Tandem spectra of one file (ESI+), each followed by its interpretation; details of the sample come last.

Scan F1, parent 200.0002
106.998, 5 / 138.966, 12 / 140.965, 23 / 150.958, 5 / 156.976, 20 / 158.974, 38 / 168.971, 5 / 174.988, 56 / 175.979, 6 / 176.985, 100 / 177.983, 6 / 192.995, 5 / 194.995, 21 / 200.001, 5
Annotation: Likely inorganic or metal-containing ion. tR 0.0 min.

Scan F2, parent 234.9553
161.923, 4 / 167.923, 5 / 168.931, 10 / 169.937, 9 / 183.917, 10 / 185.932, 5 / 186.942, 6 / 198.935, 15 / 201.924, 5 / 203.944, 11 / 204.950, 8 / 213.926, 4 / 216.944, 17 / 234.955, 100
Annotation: Likely inorganic or metal-containing ion. tR 0.1 min.

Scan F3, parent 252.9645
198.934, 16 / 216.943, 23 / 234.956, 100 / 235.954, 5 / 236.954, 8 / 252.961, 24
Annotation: Likely inorganic or metal-containing ion. tR 0.1 min.

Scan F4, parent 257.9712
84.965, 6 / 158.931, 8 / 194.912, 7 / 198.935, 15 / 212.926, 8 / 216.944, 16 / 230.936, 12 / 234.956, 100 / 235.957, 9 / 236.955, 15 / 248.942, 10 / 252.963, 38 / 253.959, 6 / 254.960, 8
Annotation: Likely inorganic or metal-containing ion. tR 0.1 min.

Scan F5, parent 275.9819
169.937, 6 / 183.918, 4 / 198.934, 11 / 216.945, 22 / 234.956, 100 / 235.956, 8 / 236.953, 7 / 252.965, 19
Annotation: Likely inorganic or metal-containing ion. tR 0.1 min.

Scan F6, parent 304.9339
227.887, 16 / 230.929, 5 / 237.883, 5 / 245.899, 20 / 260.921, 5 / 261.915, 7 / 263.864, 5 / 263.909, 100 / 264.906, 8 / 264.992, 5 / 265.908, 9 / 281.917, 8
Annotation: Likely inorganic or metal-containing ion. tR 0.1 min.

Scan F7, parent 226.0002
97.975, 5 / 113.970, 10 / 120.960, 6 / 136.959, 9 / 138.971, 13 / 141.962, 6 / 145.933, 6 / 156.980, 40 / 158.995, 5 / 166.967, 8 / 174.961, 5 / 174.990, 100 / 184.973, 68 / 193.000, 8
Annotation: Likely inorganic or metal-containing ion. tR 0.2 min.

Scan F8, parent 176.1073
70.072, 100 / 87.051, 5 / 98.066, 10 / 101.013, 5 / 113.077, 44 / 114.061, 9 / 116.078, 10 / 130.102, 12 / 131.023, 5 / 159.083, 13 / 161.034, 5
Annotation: Best ion formula, uncertain: C11H14NO+. Another ion of the same compound would help confirm this. Some main peaks are unassigned, so the spectrum may be mixed. tR 0.3 min.

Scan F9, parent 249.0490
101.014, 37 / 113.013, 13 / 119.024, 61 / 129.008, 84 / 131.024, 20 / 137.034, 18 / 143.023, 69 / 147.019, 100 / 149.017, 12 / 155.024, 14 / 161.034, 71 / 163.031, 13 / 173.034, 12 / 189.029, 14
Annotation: Reads as calcium adduct ion (CaC11H14N2Cl+). tR 0.3 min.

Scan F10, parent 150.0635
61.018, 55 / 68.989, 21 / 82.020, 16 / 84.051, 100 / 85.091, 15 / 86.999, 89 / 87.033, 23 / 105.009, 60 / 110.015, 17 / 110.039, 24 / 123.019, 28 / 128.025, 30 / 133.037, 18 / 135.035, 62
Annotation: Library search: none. No formula scored well. Losses from the precursor: NH3 to 133.037. tR 0.4 min.

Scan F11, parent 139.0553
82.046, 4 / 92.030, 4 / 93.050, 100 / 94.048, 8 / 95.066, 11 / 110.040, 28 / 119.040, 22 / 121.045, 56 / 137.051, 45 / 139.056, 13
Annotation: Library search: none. No formula scored well. Losses from the precursor: H2O to 121.045, CO2 to 95.066, CH2O2 to 93.050. tR 0.4 min.

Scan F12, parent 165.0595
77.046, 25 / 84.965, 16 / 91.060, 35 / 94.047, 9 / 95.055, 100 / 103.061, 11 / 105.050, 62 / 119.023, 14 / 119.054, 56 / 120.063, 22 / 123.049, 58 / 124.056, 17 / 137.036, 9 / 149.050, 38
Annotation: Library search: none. No formula scored well. Losses from the precursor: C2H2O to 123.049, CH2O2 to 119.054, C2H2O3 to 91.060. tR 0.4 min.

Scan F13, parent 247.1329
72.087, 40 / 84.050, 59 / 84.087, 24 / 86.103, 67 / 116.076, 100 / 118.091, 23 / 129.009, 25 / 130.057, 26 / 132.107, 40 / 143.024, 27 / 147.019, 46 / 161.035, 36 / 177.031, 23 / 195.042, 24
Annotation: Best ion formula, uncertain: C15H19O3+. This spectrum alone may not be enough to confirm it. Some main peaks are unassigned, so the spectrum may be mixed. tR 0.4 min.

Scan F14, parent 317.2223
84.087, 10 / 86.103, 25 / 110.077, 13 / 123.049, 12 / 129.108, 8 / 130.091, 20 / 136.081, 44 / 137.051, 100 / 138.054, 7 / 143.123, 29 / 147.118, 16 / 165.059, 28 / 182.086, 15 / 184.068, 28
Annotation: Best ion formula, uncertain: C14H29N4O4+. A better scan would help confirm this. Some main peaks are unassigned, so the spectrum may be mixed. tR 0.5 min.

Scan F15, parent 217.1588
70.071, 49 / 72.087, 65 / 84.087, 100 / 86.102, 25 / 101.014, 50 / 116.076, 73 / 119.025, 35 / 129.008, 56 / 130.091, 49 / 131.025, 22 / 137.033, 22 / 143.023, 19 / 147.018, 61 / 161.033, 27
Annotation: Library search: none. No formula scored well. tR 0.6 min.

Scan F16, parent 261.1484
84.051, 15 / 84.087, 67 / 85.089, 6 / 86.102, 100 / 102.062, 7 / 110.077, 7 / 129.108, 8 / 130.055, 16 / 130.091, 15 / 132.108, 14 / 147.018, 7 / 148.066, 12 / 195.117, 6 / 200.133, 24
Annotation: Best ion formula, uncertain: C11H21N2O5+. A better scan would help confirm this. Some main peaks are unassigned, so the spectrum may be mixed. tR 0.6 min.

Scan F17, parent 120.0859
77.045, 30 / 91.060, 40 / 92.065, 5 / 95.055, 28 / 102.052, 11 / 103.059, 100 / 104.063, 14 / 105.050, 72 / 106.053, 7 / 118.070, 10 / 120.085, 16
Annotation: Best ion formula, uncertain: C5H14NS+. This spectrum alone may not be enough to confirm it. Some main peaks are unassigned, so the spectrum may be mixed. tR 0.7 min.

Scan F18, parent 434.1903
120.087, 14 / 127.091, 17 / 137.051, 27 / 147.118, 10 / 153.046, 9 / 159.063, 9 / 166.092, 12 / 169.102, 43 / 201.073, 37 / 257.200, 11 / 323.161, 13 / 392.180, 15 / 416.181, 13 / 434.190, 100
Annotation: Ion C17H32N5O4S2+, likely [M+H]+ of C17H31N5O4S2; structure open. A better scan would help confirm this. tR 0.7 min.
Peaks:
434.190: precursor
416.181: C17H30N5O3S2+ (H2O lost)
392.180: C15H30N5O3S2+ (C2H2O lost)
323.161: C12H27N4O2S2+
201.073: C13H13S+
169.102: C13H13+
166.092: C6H16NO2S+
147.118: C11H15+

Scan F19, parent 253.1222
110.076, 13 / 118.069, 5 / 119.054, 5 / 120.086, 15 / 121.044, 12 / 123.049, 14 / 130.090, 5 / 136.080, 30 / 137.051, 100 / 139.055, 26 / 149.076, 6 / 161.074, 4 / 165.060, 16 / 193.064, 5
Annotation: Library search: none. Formula candidates: C9H21N2O4S+ 0.17. tR 0.7 min.

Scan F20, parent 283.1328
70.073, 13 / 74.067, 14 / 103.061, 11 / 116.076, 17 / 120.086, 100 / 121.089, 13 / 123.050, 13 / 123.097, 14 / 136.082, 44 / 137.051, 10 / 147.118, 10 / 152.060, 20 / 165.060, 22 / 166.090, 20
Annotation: Best ion formula, uncertain: C13H19N2O5+. tR 0.7 min.

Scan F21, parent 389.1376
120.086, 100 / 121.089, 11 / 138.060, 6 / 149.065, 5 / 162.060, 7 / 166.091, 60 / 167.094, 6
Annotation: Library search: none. Formula candidates: C20H25N2O2S2+ 0.15. tR 0.7 min.

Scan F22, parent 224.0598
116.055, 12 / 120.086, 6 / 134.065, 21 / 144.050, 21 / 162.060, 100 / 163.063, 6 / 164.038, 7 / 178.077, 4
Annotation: Best ion formula, uncertain: C7H14NO5S+. Another ion of the same compound would help confirm this. tR 0.8 min.
Peaks:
164.038: C5H10NO3S+ (C2H4O2 lost)
162.060: C6H12NO2S+ (CH2O3 lost)
144.050: C6H10NOS+ (CH4O4 lost)
134.065: C5H12NOS+ (C2H2O4 lost)

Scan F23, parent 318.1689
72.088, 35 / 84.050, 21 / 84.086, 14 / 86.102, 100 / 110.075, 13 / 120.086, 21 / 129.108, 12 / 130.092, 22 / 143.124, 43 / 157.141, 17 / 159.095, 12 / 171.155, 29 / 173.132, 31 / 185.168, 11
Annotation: Best ion formula, uncertain: C13H24N3O6+. A better scan would help confirm this. Some main peaks are unassigned, so the spectrum may be mixed. tR 0.8 min.

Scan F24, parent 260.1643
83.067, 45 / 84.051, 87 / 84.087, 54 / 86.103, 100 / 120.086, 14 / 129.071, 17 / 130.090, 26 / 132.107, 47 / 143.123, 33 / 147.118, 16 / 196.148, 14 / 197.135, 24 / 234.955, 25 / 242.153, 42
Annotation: Best ion formula, uncertain: C11H22N3O4+. A better scan would help confirm this. Some main peaks are unassigned, so the spectrum may be mixed. tR 0.9 min.

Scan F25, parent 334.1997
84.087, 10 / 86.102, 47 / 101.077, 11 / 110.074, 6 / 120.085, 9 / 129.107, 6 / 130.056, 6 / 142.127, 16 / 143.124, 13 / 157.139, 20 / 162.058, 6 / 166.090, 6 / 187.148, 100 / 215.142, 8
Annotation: Ion C14H28N3O6+, likely [M+H]+ of C14H27N3O6; structure open. Some main peaks are unassigned, so the spectrum may be mixed. tR 1.0 min.

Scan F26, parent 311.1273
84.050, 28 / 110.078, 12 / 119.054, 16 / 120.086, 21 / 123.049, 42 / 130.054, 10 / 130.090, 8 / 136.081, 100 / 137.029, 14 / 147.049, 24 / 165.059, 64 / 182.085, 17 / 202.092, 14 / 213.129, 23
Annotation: Best ion formula, uncertain: C14H19N2O6+. A better scan would help confirm this. tR 1.1 min.

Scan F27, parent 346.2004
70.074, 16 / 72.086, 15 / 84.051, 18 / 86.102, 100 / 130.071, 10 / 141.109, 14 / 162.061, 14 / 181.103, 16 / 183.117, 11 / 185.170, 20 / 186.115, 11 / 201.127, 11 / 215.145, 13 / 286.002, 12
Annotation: Best ion formula, uncertain: C15H28N3O6+. A better scan would help confirm this. Some main peaks are unassigned, so the spectrum may be mixed. tR 1.1 min.

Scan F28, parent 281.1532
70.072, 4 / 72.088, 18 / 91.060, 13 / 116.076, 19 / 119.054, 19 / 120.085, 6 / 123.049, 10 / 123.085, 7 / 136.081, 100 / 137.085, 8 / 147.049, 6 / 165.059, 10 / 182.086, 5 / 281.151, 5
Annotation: Ion C14H21N2O4+, likely [M+H]+ of C14H20N2O4; structure open. Some main peaks are unassigned, so the spectrum may be mixed. tR 1.3 min.

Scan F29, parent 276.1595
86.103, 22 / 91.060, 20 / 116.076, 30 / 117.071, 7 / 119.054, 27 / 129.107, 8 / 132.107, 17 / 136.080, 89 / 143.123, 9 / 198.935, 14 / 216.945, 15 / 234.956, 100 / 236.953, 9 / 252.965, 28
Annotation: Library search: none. No formula scored well. By mass alone: 117.071 C9H9+. tR 1.3 min.

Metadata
Organism or sample type: Mus musculus
MS platform: impact
Health: healthy
Time: day 28 post-infection
Extract: 50% methanol
Treatment: uninfected control
Latitude and longitude as deposited: 32.84 N, 117.26 W
Infection phase: post
Material: feces
Method: LC-MS C18 positive ESI, maXis Impact
